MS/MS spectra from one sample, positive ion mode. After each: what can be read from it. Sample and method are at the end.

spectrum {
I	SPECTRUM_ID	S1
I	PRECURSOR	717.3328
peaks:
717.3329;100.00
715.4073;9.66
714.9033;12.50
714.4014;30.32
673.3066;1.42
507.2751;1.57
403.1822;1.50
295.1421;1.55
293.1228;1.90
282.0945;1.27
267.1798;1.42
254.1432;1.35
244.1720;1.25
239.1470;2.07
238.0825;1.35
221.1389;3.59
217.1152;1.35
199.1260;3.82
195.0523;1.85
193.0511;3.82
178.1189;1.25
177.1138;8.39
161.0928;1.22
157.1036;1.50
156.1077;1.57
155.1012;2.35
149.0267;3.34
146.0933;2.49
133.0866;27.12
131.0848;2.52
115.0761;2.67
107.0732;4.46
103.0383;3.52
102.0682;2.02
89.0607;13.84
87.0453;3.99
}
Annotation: Low-mass fragments fit 89.0607 C4H9O2+, 87.0453 C4H7O2+. Often a marker: 89.0607 (polyethylene glycol unit); isomers are possible. No formula scored well. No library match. Observed at 2.8 min.

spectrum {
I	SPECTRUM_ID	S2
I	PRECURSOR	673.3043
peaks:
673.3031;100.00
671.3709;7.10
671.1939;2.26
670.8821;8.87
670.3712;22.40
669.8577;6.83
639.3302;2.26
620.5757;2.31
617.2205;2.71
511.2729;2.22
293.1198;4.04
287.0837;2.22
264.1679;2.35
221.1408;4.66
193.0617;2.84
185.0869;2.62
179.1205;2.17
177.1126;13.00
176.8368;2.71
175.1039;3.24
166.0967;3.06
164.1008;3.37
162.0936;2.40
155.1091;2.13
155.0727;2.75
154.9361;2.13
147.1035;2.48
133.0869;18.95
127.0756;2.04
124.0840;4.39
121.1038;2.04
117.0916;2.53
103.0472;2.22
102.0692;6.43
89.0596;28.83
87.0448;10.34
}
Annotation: Low-mass fragments fit 147.1035 C7H15O3+, 89.0596 C4H9O2+, 87.0448 C4H7O2+. Often a marker: 89.0596 (polyethylene glycol unit); isomers are possible. No formula scored well. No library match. Observed at 2.8 min.

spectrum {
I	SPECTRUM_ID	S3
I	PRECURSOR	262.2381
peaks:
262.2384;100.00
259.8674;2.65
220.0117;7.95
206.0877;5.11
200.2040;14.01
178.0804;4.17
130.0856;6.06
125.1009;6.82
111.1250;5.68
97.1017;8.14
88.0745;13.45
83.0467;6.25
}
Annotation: Tentative composition C14H32NO3+. Observed at 2.8 min.

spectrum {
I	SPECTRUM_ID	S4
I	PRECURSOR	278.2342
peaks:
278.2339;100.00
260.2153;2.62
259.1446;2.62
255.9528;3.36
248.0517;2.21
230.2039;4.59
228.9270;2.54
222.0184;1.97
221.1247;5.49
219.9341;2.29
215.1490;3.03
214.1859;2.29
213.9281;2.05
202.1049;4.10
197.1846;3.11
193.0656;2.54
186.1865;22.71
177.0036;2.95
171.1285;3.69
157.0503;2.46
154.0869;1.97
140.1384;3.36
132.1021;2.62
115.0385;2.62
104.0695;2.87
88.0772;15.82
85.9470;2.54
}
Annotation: Tentative composition C14H32NO4+. A better scan would help confirm this. Observed at 2.9 min.

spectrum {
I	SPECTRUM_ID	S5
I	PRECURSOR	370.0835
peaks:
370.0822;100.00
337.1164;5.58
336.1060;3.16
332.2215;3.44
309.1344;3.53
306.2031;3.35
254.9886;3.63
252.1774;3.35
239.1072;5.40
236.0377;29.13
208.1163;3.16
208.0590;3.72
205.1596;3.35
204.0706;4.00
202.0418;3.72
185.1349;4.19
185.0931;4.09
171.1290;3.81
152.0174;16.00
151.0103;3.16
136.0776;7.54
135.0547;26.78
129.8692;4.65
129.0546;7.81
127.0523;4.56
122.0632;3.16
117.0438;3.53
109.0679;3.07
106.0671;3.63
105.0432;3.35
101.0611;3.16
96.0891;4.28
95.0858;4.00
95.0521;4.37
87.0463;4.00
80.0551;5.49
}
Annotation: Low-mass fragments fit 136.0776 C8H10NO+, 101.0611 C5H9O2+, 95.0858 C7H11+. Often a marker: 136.0776 (tyrosine immonium); isomers are possible. No formula scored well. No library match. Observed at 2.9 min.

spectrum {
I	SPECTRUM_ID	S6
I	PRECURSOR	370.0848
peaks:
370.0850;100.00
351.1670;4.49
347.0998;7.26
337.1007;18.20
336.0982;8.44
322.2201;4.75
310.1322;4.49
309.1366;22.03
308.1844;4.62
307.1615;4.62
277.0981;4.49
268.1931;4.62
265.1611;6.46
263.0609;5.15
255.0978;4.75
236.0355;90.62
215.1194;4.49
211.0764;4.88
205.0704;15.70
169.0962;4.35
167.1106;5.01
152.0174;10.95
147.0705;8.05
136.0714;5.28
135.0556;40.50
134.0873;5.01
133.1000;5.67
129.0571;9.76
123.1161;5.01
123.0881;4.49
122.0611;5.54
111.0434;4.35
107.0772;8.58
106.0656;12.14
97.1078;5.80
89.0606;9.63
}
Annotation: Tentative composition C16H15F3N3O2S+. (p = 0.61). Observed at 2.9 min.
Peak formulas, by exact mass: 370.0850 C16H15F3N3O2S+ (precursor) | 336.0982 C16H13F3N3O2+ (H2S lost) | 277.0981 C15H12F3N2+ (CH3NO2S lost) | 255.0978 C15H15N2S+ | 215.1194 C13H15N2O+ | 211.0764 C14H11O2+ | 152.0174 C7H6NOS+ | 135.0556 C7H7N2O+ | 106.0656 C7H8N+

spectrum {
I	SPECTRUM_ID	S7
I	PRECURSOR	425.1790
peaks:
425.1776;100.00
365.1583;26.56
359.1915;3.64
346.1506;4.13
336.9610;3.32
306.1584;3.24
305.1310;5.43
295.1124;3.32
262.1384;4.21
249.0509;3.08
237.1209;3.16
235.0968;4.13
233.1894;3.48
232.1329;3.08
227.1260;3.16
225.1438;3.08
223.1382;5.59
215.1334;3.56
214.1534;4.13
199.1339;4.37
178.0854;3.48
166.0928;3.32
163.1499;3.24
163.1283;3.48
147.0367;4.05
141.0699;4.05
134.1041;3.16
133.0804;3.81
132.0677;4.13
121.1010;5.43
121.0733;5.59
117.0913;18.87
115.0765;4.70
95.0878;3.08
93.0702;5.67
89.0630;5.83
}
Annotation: Low-mass fragments fit 163.1499 C12H19+, 115.0765 C6H11O2+, 93.0702 C7H9+. No formula scored well. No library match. Observed at 2.9 min.

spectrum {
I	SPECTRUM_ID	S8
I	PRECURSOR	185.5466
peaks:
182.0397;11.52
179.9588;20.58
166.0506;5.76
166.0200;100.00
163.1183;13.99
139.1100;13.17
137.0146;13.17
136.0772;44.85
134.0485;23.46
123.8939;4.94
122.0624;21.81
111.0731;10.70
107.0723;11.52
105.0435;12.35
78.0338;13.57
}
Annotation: No formula scored well. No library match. Observed at 2.9 min.

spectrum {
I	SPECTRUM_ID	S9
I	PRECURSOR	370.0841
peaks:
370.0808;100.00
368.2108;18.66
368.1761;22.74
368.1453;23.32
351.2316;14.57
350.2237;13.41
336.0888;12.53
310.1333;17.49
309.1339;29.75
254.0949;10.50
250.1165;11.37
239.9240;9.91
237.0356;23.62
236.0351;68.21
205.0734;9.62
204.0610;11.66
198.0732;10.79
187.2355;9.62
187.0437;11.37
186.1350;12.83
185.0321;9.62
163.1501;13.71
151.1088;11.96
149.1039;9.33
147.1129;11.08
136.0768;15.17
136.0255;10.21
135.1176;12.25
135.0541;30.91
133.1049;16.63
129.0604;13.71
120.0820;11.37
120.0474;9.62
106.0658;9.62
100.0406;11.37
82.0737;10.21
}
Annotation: Low-mass fragments fit 163.1501 C12H19+, 147.1129 C6H15N2O2+, 135.1176 C10H15+, 120.0820 C8H10N+, 106.0658 C7H8N+, 100.0406 C4H6NO2+. Often a marker: 120.0820 (phenylalanine immonium); isomers are possible. No formula scored well. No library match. Observed at 2.9 min.

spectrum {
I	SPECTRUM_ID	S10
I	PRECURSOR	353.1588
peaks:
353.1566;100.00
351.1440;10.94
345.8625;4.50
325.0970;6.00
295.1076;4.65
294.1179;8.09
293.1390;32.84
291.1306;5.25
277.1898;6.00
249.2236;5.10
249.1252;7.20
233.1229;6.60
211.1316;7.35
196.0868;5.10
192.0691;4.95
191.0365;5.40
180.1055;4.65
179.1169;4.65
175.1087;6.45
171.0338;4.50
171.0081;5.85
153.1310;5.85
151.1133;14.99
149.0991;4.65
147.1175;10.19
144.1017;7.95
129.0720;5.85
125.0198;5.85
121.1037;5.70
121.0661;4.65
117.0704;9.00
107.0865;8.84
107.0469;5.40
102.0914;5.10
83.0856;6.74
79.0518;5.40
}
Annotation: Neutral losses: C2H4O2 to 293.1390. Low-mass fragments fit 151.1133 C10H15O+, 147.1175 C11H15+, 121.0661 C8H9O+, 117.0704 C9H9+, 107.0865 C8H11+, 83.0856 C6H11+. No formula scored well. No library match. Observed at 2.9 min.

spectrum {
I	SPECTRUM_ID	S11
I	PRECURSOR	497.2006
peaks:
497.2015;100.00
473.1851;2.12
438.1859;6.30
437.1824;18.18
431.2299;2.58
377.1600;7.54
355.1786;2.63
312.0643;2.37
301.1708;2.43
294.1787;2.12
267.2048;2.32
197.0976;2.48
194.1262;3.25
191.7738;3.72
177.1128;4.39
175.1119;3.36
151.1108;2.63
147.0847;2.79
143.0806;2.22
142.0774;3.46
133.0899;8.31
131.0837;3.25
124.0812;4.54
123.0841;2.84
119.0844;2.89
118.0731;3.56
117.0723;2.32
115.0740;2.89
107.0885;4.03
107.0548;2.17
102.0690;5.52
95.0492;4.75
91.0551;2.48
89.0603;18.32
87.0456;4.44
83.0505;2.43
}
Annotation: Neutral losses: C2H4O2 to 437.1824. Low-mass fragments fit 91.0551 C7H7+, 89.0603 C4H9O2+, 87.0456 C4H7O2+, 83.0505 C5H7O+. Often a marker: 89.0603 (polyethylene glycol unit); isomers are possible. No formula scored well. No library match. Observed at 3.0 min.

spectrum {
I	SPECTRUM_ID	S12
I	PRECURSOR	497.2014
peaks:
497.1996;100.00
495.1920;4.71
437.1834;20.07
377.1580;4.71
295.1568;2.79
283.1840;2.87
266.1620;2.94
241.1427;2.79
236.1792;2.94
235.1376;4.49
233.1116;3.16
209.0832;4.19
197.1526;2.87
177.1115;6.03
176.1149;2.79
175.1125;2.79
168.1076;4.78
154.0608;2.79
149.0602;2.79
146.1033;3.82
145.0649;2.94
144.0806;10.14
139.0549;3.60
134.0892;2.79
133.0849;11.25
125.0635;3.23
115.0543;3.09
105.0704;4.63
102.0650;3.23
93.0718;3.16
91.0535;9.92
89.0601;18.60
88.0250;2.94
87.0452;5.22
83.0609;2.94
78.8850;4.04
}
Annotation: Neutral losses: C2H4O2 to 437.1834. Low-mass fragments fit 115.0543 C9H7+, 105.0704 C8H9+, 89.0601 C4H9O2+, 87.0452 C4H7O2+, 83.0609 C4H7N2+. Often a marker: 89.0601 (polyethylene glycol unit); isomers are possible. No formula scored well. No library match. Observed at 3.0 min.

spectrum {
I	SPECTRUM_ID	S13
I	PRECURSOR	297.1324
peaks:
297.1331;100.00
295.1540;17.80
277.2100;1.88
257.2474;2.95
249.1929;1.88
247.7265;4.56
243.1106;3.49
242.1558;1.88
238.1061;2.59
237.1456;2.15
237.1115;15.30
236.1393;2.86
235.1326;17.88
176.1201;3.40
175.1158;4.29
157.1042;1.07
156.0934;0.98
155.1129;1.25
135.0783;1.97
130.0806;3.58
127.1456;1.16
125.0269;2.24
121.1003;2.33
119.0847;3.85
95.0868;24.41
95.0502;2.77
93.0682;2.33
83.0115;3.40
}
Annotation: Likely formula C13H22O6 ([M+Na]+, ion C13H22NaO6+). A better scan would help confirm this. (p = 0.91). Observed at 3.0 min.
Possible structures for C13H22O6 [M+Na]+ (probability): 2,2-bis(acetyloxymethyl)pentyl acetate, CCCC(COC(C)=O)(COC(C)=O)COC(C)=O: 17% | (3,5-diacetyloxy-2,4-dimethylpentyl) acetate, CC(=O)OCC(C)C(OC(C)=O)C(C)COC(C)=O: 8% | not listed: 75%
Peak formulas, by exact mass: 297.1331 C13H22NaO6+ (precursor) | 237.1115 C11H18NaO4+ (C2H4O2 lost) | 235.1326 C12H20NaO3+ (CH2O3 lost) | 176.1201 C12H16O+• | 135.0783 C7H12NaO+ | 95.0868 C7H11+ | 95.0502 C6H7O+ | 83.0115 C2H4NaO2+

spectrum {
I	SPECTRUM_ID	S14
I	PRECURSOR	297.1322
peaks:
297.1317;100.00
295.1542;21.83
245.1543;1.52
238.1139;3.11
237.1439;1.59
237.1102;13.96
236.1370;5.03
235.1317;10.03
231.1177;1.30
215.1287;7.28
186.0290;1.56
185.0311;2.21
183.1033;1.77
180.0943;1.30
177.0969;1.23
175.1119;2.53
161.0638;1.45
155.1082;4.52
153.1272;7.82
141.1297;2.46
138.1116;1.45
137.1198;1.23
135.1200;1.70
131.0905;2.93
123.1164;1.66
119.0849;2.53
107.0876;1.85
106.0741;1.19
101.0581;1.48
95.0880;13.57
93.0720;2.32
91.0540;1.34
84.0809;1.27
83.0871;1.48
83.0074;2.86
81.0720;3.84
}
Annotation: Composition C13H22NaO6+; not identified further. A better scan would help confirm this. Observed at 3.0 min.

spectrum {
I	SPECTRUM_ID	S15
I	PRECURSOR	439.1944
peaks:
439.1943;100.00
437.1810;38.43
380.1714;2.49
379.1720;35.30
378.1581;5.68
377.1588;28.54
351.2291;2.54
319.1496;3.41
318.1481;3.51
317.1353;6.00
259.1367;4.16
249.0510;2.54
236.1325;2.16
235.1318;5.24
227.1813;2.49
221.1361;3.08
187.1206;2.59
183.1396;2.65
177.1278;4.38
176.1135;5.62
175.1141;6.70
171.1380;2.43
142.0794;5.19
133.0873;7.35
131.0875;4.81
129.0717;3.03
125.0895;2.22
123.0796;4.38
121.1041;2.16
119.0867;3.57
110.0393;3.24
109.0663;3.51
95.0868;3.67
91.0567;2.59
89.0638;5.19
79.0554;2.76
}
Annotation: Composition C20H32NaO9+; not identified further. A better scan would help confirm this. Observed at 3.0 min.

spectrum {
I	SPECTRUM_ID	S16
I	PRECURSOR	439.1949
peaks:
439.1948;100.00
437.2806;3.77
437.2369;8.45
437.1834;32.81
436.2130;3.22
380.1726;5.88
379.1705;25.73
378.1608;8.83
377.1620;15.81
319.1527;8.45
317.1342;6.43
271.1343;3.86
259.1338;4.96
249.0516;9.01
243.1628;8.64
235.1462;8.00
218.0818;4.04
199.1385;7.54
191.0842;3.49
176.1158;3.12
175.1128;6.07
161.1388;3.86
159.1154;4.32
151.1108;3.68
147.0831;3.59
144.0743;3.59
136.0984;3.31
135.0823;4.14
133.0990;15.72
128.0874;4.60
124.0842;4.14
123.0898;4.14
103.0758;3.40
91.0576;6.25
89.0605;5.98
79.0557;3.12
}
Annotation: Composition C20H32NaO9+; not identified further. A better scan would help confirm this. Observed at 3.0 min.

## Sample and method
Organism or sample type: Homo sapiens
Mass spectrometer: maXis
Sample metadata: method: RP C18 LC-MS/MS positive, maXis qTOF; extract: 90% ethanol; material: feces (swab extract)
Study: AMG 500 antibiotics 09222016
Tags: Fecal, American Gut, antibiotic
Accession: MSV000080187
